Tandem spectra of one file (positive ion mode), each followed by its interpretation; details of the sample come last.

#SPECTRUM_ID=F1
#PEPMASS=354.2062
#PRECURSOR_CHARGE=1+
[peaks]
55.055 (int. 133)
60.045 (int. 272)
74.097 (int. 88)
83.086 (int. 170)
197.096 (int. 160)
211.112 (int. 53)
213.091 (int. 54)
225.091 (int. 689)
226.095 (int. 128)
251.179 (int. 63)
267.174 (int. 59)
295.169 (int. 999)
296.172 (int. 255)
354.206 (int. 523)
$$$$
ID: Ion formula probably C22H28NO3+. Confidence 0.80. RT = 7.4 min.
Annotated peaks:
m/z 354.206 precursor
m/z 295.169 C20H23O2+ (C2H5NO lost)
m/z 267.174 C19H23O+ (C3H5NO2 lost)
m/z 251.179 C19H23+ (C3H5NO3 lost)
m/z 225.091 C15H13O2+ (C7H15NO lost)
m/z 213.091 C14H13O2+ (C8H15NO lost)
m/z 211.112 C15H15O+ (C7H13NO2 lost)
m/z 197.096 C14H13O+ (C8H15NO2 lost)
m/z 83.086 C6H11+
m/z 74.097 C4H12N+
m/z 60.045 C2H6NO+
m/z 55.055 C4H7+

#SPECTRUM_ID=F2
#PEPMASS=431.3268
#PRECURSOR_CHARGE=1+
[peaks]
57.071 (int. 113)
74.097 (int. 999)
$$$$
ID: Ion formula probably C26H43N2O3+. Another ion of the same compound would help confirm this. Confidence 0.77. RT = 7.4 min.
Annotated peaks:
m/z 74.097 C4H12N+
m/z 57.071 C4H9+

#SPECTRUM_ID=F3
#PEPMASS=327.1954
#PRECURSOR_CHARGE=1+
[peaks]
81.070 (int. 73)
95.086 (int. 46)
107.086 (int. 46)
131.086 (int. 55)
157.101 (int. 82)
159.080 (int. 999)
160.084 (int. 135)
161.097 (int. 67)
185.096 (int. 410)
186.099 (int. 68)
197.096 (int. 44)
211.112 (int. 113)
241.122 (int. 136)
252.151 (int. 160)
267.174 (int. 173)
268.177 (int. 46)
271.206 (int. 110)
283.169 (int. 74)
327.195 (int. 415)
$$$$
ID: C21H27O3+; most likely C21H26O3 as [M+H]+. No structure assigned. Confidence 0.70. RT = 7.4 min.
Annotated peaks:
m/z 327.195 precursor
m/z 283.169 C19H23O2+ (C2H4O lost)
m/z 271.206 C19H27O+ (C2O2 lost)
m/z 267.174 C19H23O+ (C2H4O2 lost)
m/z 252.151 C18H20O+•
m/z 241.122 C16H17O2+ (C5H10O lost)
m/z 211.112 C15H15O+ (C6H12O2 lost)
m/z 197.096 C14H13O+ (C7H14O2 lost)
m/z 185.096 C13H13O+ (C8H14O2 lost)
m/z 161.097 C11H13O+ (C10H14O2 lost)
m/z 159.080 C11H11O+ (C10H16O2 lost)
m/z 157.101 C12H13+ (C9H14O3 lost)
m/z 107.086 C8H11+
m/z 95.086 C7H11+
m/z 81.070 C6H9+
Candidates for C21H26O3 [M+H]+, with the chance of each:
COC(=O)C1(C)CCCC2(C)c3ccc(C=CC=O)cc3CCC12 (0.07)
C=C(C)c1ccc2c(c1)C(=O)CC1C(C)(C(=O)OC)CCCC21C (in silico) (0.06)
other (0.87)

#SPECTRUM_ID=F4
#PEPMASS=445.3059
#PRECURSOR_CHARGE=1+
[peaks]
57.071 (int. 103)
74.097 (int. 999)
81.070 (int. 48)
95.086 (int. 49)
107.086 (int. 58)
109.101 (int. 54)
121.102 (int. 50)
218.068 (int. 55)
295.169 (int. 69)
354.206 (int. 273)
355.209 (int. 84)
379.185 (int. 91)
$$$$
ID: Ion formula probably C26H41N2O4+. Confidence 0.68. RT = 7.4 min.
Annotated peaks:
m/z 109.101 C8H13+
m/z 107.086 C8H11+
m/z 95.086 C7H11+
m/z 81.070 C6H9+
m/z 74.097 C4H12N+
m/z 57.071 C4H9+

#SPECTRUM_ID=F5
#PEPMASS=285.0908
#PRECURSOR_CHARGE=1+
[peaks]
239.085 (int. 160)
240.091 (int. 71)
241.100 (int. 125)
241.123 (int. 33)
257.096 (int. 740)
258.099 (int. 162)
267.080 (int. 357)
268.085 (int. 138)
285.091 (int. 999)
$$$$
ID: C20H13O2+; most likely C20H12O2 as [M+H]+. No structure assigned. Confidence 0.80. RT = 7.5 min.
Annotated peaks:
m/z 285.091 precursor
m/z 267.080 C20H11O+ (H2O lost)
m/z 257.096 C19H13O+ (CO lost)
m/z 239.085 C19H11+ (CH2O2 lost)
Candidates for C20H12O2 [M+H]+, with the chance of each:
C1=CC23OC2C2OC2c2c3c(c3cccc4cccc2c43)=C1 (0.20)
other (0.80)

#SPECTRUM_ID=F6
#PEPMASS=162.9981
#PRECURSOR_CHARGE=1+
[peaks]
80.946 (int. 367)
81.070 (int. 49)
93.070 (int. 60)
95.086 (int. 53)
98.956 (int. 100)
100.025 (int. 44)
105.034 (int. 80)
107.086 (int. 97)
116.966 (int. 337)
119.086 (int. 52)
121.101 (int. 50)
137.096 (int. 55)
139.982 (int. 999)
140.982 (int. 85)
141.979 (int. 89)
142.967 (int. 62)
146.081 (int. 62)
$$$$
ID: Reads as inorganic or metal-containing ion. Confidence 0.80. RT = 7.5 min

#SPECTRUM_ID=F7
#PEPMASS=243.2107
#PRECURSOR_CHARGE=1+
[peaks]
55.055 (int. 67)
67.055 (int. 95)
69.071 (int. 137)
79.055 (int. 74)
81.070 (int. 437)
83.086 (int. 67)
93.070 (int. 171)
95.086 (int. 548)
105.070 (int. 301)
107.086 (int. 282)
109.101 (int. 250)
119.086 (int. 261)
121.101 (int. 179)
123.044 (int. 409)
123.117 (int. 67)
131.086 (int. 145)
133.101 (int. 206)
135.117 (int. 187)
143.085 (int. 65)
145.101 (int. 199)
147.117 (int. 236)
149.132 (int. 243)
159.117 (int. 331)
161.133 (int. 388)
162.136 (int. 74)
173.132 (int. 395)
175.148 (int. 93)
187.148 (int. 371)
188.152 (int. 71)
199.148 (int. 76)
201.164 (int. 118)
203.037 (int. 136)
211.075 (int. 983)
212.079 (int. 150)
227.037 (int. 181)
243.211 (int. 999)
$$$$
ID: Ion formula probably C18H27+. Confidence 0.62. RT = 7.6 min.
Annotated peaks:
m/z 243.211 precursor
m/z 201.164 C15H21+ (C3H6 lost)
m/z 199.148 C15H19+ (C3H8 lost)
m/z 187.148 C14H19+ (C4H8 lost)
m/z 175.148 C13H19+ (C5H8 lost)
m/z 161.133 C12H17+ (C6H10 lost)
m/z 149.132 C11H17+ (C7H10 lost)
m/z 143.085 C11H11+ (C7H16 lost)
m/z 119.086 C9H11+ (C9H16 lost)
m/z 109.101 C8H13+ (C10H14 lost)
m/z 107.086 C8H11+ (C10H16 lost)
m/z 105.070 C8H9+ (C10H18 lost)
m/z 95.086 C7H11+ (C11H16 lost)
m/z 93.070 C7H9+ (C11H18 lost)
m/z 83.086 C6H11+ (C12H16 lost)
m/z 81.070 C6H9+ (C12H18 lost)
m/z 79.055 C6H7+ (C12H20 lost)
m/z 69.071 C5H9+ (C13H18 lost)
m/z 67.055 C5H7+ (C13H20 lost)
m/z 55.055 C4H7+ (C14H20 lost)

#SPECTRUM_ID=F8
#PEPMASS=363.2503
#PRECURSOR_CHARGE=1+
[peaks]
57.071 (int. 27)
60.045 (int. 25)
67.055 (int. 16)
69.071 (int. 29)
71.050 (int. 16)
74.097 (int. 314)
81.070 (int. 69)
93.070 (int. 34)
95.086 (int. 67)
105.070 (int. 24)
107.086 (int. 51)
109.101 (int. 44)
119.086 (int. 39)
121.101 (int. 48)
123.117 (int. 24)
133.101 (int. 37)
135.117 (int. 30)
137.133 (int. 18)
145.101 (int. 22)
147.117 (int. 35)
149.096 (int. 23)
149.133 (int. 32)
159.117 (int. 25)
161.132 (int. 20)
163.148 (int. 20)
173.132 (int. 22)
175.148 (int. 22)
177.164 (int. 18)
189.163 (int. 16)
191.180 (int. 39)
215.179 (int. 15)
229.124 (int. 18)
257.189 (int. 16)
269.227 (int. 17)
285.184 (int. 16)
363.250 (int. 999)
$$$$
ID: C20H36NaO4+; most likely C20H36O4 as [M+Na]+. No structure assigned. A better scan would help confirm this. Confidence 0.87. RT = 7.6 min.
Annotated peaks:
m/z 363.250 precursor
m/z 269.227 C20H29+ (H7NaO4 lost)
m/z 257.189 C16H26NaO+ (C4H10O3 lost)
m/z 191.180 C14H23+ (C6H13NaO4 lost)
m/z 189.163 C14H21+ (C6H15NaO4 lost)
m/z 177.164 C13H21+ (C7H15NaO4 lost)
m/z 175.148 C13H19+ (C7H17NaO4 lost)
m/z 163.148 C12H19+
m/z 161.132 C12H17+
m/z 149.133 C11H17+
m/z 149.096 C10H13O+
m/z 137.133 C10H17+
m/z 119.086 C9H11+
m/z 109.101 C8H13+
m/z 107.086 C8H11+
m/z 105.070 C8H9+
m/z 95.086 C7H11+
m/z 93.070 C7H9+
m/z 81.070 C6H9+
m/z 71.050 C4H7O+
m/z 69.071 C5H9+
m/z 67.055 C5H7+
m/z 57.071 C4H9+

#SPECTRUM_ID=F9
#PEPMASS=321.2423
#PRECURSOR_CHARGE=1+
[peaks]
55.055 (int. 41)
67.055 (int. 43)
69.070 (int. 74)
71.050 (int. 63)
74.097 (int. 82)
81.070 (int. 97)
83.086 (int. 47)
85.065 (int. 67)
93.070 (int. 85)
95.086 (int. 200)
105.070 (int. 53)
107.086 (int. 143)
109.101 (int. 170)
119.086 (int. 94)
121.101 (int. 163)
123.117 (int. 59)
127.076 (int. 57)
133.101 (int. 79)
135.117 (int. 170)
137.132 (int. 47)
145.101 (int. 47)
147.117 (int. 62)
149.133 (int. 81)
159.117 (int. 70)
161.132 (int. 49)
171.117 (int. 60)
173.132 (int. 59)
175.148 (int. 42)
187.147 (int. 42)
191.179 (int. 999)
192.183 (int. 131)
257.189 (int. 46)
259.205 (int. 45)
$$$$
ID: C20H33O3+; most likely C20H32O3 as [M+H]+. No structure assigned. Confidence 0.79. RT = 7.6 min.
Annotated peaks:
m/z 259.205 C18H27O+ (C2H6O2 lost)
m/z 191.179 C14H23+ (C6H10O3 lost)
m/z 175.148 C13H19+ (C7H14O3 lost)
m/z 171.117 C13H15+ (C7H18O3 lost)
m/z 161.132 C12H17+ (C8H16O3 lost)
m/z 149.133 C11H17+ (C9H16O3 lost)
m/z 137.132 C10H17+ (C10H16O3 lost)
m/z 127.076 C7H11O2+ (C13H22O lost)
m/z 119.086 C9H11+
m/z 109.101 C8H13+
m/z 107.086 C8H11+
m/z 105.070 C8H9+
m/z 95.086 C7H11+
m/z 93.070 C7H9+
m/z 85.065 C5H9O+
m/z 83.086 C6H11+
m/z 81.070 C6H9+
m/z 71.050 C4H7O+
m/z 69.070 C5H9+
m/z 67.055 C5H7+
m/z 55.055 C4H7+

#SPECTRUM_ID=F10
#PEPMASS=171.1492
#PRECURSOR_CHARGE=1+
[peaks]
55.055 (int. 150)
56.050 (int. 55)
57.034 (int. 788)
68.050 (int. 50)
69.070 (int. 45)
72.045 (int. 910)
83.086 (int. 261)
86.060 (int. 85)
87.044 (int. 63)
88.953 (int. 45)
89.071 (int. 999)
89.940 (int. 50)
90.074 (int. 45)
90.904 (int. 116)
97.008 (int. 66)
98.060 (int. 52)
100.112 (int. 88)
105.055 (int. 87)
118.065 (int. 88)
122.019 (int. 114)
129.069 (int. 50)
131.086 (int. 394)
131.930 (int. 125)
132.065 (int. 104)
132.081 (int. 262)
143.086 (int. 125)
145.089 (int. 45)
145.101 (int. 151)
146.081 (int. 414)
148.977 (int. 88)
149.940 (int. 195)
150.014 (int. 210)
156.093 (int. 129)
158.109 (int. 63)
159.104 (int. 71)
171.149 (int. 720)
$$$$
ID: C9H19N2O+; most likely C9H18N2O as [M+H]+. No structure assigned. Confidence 0.80. RT = 7.6 min.
Annotated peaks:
m/z 171.149 precursor
m/z 100.112 C6H14N+ (C3H5NO lost)
m/z 98.060 C5H8NO+ (C4H11N lost)
m/z 89.071 C3H9N2O+ (C6H10 lost)
m/z 86.060 C4H8NO+ (C5H11N lost)
m/z 83.086 C6H11+ (C3H8N2O lost)
m/z 72.045 C3H6NO+ (C6H13N lost)
m/z 69.070 C5H9+ (C4H10N2O lost)
m/z 68.050 C4H6N+ (C5H13NO lost)
m/z 57.034 C3H5O+ (C6H14N2 lost)
m/z 56.050 C3H6N+ (C6H13NO lost)
m/z 55.055 C4H7+ (C5H12N2O lost)

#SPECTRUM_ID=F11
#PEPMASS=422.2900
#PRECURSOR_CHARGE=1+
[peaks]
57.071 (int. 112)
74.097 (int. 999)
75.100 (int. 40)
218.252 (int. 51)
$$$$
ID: Ion formula probably C24H40NO5+. A better scan would help confirm this. Confidence 0.77. RT = 7.6 min.
Annotated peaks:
m/z 57.071 C4H9+

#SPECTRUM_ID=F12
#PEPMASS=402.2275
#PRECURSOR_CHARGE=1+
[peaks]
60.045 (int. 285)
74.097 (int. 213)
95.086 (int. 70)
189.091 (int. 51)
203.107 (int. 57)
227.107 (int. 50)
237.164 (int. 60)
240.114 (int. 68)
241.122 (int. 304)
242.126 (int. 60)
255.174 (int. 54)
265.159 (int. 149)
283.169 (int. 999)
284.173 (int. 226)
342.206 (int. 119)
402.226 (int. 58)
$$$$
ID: C23H32NO5+; most likely C23H31NO5 as [M+H]+. No structure assigned. Confidence 0.77. RT = 7.6 min.
Annotated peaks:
m/z 402.226 precursor
m/z 342.206 C21H28NO3+ (C2H4O2 lost)
m/z 283.169 C19H23O2+ (C4H9NO3 lost)
m/z 265.159 C19H21O+ (C4H11NO4 lost)
m/z 255.174 C18H23O+ (C5H9NO4 lost)
m/z 241.122 C16H17O2+ (C7H15NO3 lost)
m/z 237.164 C18H21+ (C5H11NO5 lost)
m/z 227.107 C15H15O2+ (C8H17NO3 lost)
m/z 203.107 C13H15O2+ (C10H17NO3 lost)
m/z 189.091 C12H13O2+
m/z 95.086 C7H11+
m/z 74.097 C4H12N+
m/z 60.045 C2H6NO+

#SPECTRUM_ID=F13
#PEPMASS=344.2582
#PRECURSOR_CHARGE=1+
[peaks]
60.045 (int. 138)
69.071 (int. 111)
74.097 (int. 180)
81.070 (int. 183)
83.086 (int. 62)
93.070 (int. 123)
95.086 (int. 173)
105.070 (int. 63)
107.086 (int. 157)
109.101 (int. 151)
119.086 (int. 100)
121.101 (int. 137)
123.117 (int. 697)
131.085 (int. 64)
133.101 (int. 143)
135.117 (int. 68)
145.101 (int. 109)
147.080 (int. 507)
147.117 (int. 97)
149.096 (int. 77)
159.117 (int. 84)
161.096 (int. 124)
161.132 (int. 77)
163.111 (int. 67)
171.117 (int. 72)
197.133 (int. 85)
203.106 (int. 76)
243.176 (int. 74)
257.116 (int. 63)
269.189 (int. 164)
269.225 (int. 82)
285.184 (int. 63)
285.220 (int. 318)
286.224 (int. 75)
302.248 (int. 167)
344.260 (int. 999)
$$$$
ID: C22H34NO2+; most likely C22H33NO2 as [M+H]+. No structure assigned. Confidence 0.76. RT = 7.6 min.
Annotated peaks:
m/z 344.260 precursor
m/z 302.248 C20H32NO+ (C2H2O lost)
m/z 243.176 C17H23O+ (C5H11NO lost)
m/z 203.106 C13H15O2+ (C9H19N lost)
m/z 197.133 C15H17+ (C7H17NO2 lost)
m/z 171.117 C13H15+ (C9H19NO2 lost)
m/z 163.111 C11H15O+ (C11H19NO lost)
m/z 161.132 C12H17+ (C10H17NO2 lost)
m/z 161.096 C11H13O+ (C11H21NO lost)
m/z 149.096 C10H13O+ (C12H21NO lost)
m/z 147.080 C10H11O+ (C12H23NO lost)
m/z 119.086 C9H11+
m/z 109.101 C8H13+
m/z 107.086 C8H11+
m/z 105.070 C8H9+
m/z 95.086 C7H11+
m/z 93.070 C7H9+
m/z 83.086 C6H11+
m/z 81.070 C6H9+
m/z 74.097 C4H12N+
m/z 69.071 C5H9+
m/z 60.045 C2H6NO+

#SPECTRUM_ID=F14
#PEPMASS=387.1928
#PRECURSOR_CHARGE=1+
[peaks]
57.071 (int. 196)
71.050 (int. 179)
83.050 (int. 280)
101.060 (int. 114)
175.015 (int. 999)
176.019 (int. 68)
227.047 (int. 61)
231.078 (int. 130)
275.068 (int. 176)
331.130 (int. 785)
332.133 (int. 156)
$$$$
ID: Ion formula probably C21H27N2O5+. Confidence 0.75. RT = 7.6 min.
Annotated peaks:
m/z 331.130 C17H19N2O5+ (C4H8 lost)
m/z 275.068 C13H11N2O5+ (C8H16 lost)
m/z 101.060 C5H9O2+
m/z 83.050 C5H7O+
m/z 71.050 C4H7O+
m/z 57.071 C4H9+

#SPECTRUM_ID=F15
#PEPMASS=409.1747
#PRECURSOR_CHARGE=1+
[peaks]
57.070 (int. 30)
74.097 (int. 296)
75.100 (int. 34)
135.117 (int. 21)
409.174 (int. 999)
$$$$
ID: Ion formula probably C21H26N2NaO5+. Another ion of the same compound would help confirm this. Confidence 0.64. RT = 7.6 min.
Annotated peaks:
m/z 409.174 precursor
m/z 74.097 C4H12N+
m/z 57.070 C4H9+

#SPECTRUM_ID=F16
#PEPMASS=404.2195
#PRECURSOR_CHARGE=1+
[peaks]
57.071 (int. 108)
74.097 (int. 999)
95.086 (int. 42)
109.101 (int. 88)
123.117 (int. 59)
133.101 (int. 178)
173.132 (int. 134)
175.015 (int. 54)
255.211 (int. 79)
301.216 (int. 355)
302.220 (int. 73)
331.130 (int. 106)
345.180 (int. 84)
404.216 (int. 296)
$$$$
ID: Fragments with one fitting formula: 109.101 C8H13+, 74.097 C4H12N+. RT = 7.7 min

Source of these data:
Source given for the study: environmental samples
MS platform: Q Exactive HF
Preparation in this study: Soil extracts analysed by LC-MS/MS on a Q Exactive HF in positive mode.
Setting: forest
Material: forest soil
Method: positive mode LC-MS/MS, Q Exactive HF
Project: Tuebingen Forest Soil Meta-Metabolome
